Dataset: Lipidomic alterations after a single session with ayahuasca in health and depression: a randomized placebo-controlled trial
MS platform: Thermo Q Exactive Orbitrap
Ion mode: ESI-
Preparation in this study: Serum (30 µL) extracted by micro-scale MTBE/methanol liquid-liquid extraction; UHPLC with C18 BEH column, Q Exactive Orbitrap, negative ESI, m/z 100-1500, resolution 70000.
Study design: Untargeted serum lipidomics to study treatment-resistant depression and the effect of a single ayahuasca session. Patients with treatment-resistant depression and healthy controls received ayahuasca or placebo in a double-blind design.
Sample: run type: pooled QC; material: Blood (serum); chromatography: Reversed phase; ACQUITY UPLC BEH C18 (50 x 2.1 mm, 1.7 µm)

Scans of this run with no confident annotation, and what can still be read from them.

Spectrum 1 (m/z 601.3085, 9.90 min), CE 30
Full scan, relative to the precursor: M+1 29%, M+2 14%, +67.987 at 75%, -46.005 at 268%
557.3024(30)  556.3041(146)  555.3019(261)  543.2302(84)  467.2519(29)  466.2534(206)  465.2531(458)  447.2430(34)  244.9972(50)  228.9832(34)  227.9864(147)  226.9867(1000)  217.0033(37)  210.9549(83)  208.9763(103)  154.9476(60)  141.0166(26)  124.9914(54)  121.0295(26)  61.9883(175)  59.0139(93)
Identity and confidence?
Losses from the precursor: CH2O2 to 555.3019. Small ions: 59.0139 C2H3O2-.

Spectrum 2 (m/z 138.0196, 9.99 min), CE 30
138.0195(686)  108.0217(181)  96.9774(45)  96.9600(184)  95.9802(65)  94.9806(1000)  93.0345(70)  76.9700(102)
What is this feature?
Composition C6H4NO3-; not identified further. Some main peaks are unassigned, so the spectrum may be mixed.

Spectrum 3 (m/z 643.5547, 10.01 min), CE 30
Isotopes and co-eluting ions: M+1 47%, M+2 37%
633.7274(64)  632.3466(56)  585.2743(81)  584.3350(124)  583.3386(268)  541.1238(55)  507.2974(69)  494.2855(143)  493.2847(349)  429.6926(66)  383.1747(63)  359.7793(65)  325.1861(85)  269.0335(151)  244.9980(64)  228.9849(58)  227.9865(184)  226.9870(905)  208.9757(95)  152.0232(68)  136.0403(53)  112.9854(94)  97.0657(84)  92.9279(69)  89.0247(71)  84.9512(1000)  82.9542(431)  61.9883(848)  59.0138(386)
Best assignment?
Small ions: 97.0657 C6H9O-, 89.0247 C3H5O3-, 59.0138 C2H3O2-.
